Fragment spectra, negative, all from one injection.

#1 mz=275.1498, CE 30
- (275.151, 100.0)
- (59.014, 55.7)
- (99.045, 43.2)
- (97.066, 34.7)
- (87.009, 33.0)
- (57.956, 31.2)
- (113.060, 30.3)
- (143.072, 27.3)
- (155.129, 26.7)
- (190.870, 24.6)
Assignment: Fragment formulas: 99.045 C5H7O2-, 97.066 C6H9O-, 87.009 C3H3O3-, 59.014 C2H3O2-. Tentative composition C13H23O6-. (p = 0.80). tR 376 s.

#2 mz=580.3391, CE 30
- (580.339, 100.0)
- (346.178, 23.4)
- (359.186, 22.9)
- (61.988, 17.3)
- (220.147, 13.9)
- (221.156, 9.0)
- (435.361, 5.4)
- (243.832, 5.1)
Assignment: Fragments: 359.186 C21H27O5-, 346.178 C18H24N3O4-, 221.156 C14H21O2-. Tentative composition C33H46N3O6-. (p = 0.81). tR 376 s.

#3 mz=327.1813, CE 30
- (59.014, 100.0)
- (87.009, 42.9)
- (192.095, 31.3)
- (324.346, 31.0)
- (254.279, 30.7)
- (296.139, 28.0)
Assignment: Tentative composition C17H27O6-. (p = 0.59) The spectrum may be mixed. tR 376 s.

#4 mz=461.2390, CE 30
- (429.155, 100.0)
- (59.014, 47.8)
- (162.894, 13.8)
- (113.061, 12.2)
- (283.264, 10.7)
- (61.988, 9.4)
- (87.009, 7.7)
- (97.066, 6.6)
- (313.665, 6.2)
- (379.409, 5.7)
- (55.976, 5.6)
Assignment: Tentative composition C22H37O10-. This scan alone may not settle the call. Much of the strong signal is not assigned to this ion. The spectrum may be mixed. tR 376 s.

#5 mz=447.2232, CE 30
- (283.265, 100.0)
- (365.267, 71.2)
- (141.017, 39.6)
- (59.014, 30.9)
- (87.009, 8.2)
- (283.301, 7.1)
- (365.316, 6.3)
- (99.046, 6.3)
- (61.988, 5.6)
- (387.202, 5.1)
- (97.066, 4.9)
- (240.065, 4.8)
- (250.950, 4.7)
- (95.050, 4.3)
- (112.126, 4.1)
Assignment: Tentative composition C21H35O10-. This ion alone may not settle the call. (p = 0.61) The spectrum may be mixed. tR 375 s.

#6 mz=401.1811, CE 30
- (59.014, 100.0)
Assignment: Tentative composition C19H29O9-. (p = 0.85) The spectrum may be mixed. tR 376 s.

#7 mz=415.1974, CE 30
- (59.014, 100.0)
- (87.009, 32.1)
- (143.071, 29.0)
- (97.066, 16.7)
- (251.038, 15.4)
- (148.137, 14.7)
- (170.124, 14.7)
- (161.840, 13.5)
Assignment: Assigned ions: 87.009 C3H3O3-, 59.014 C2H3O2-. Tentative composition C20H31O9-. (p = 0.71). tR 377 s.

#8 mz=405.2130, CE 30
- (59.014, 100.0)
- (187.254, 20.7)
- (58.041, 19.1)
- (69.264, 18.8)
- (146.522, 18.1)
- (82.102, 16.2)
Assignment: Tentative composition C19H33O9-. This scan alone may not settle the call. (p = 0.89) The spectrum may be mixed. tR 376 s.

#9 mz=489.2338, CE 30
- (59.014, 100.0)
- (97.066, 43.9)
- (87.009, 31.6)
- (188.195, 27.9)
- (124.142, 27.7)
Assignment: Tentative composition C23H37O11-. This scan alone may not settle the call. (p = 0.71) The spectrum may be mixed. tR 375 s.

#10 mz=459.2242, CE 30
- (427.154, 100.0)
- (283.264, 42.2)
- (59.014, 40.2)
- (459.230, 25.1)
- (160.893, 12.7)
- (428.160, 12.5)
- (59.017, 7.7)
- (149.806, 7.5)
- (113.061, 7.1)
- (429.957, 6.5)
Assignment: Not annotated. The spectrum may be mixed. tR 376 s.

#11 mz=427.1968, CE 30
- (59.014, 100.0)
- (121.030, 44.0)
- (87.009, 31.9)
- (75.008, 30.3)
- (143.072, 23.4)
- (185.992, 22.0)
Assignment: Assigned ions: 121.030 C7H5O2-, 87.009 C3H3O3-, 75.008 C2H3O3-, 59.014 C2H3O2-. Tentative composition C21H31O9-. (p = 0.65). tR 377 s.

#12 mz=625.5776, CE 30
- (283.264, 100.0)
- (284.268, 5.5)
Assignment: Tentative composition C39H77O5-. This scan alone may not settle the call. (p = 0.80). tR 376 s.

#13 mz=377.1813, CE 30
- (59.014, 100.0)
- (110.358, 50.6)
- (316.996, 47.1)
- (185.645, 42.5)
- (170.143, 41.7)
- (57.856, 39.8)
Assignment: Tentative composition C17H29O9-. Much of the strong signal is not assigned to this ion. The spectrum may be mixed. tR 376 s.

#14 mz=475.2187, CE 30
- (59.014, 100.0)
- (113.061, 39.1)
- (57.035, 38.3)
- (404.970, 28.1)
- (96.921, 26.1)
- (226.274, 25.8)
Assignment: Fragment formulas: 113.061 C6H9O2-, 59.014 C2H3O2-, 57.035 C3H5O-. Tentative composition C22H35O11-. (p = 0.65) The spectrum may be mixed. tR 375 s.

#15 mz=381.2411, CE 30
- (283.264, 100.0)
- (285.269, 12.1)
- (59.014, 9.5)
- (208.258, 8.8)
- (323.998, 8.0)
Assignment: Tentative composition C18H38O6P-. This scan alone may not settle the call. (p = 0.83) The spectrum may be mixed. tR 377 s.

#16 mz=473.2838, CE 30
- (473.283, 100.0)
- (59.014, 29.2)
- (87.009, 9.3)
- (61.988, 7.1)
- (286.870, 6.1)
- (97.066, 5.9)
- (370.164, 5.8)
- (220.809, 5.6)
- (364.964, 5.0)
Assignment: Formula candidates: C27H41N2O3S-, score 0.55. If C27H41N2O3S-: main product ions: 97.066 C6H9O-, 87.009 C3H3O3-, 59.014 C2H3O2-. The spectrum may be mixed. tR 375 s.

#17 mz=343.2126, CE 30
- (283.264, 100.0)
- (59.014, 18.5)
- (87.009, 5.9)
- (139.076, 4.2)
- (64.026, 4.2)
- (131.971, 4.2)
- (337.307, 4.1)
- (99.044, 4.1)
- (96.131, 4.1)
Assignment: The ion is C18H31O6-. This scan alone may not settle the call. Much of the strong signal is not assigned to this ion. The spectrum may be mixed. tR 377 s.

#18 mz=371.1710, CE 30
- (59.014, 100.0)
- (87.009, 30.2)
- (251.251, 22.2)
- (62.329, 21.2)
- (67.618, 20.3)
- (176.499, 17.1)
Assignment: Fragment formulas: 87.009 C3H3O3-, 59.014 C2H3O2-. The ion is C18H27O8-. (p = 0.90) The spectrum may be mixed. tR 377 s.

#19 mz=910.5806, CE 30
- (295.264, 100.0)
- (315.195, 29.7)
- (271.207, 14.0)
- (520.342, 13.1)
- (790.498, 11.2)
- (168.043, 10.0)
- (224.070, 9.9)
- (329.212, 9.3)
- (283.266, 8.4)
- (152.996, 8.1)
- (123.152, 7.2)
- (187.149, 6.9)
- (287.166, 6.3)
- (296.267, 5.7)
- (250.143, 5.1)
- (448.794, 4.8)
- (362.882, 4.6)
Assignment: Peaks explained: 520.342 C26H51NO7P-, 315.195 C13H32O6P-, 295.264 C19H35O2-, 271.207 C19H27O-. C49H85NO12P-; most likely C48H84NO10P as [M+HCOO]-. No structure assigned. Likely class: Glycerophospholipids. (p = 0.73). tR 376 s.
Possible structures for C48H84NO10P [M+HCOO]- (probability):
CCCCCCCCC=CCCCCCCCCCC(=O)OCC(COP(=O)([O-])OCC[N+](C)(C)C)OC(=O)CCCC=CCC1C=CC(=O)C1C=CC(O)CCCCC, p=0.18
CCCCCCCCC=CCCCCCCCCCC(=O)OC(COC(=O)CCCC=CCC1C=CC(=O)C1C=CC(O)CCCCC)COP(=O)([O-])OCC[N+](C)(C)C, p=0.11
none of these, p=0.71

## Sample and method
Organism or sample type: Caenorhabditis elegans
MS platform: Thermo Orbitrap ID-X Tribrid
Medium: NGM plates with OP50, 51 mM NaCl
Genotype: wild type
Time: day 1 adult
Method: negative mode lipidomics, C18
Material: whole worms (day 1 adults)
Sample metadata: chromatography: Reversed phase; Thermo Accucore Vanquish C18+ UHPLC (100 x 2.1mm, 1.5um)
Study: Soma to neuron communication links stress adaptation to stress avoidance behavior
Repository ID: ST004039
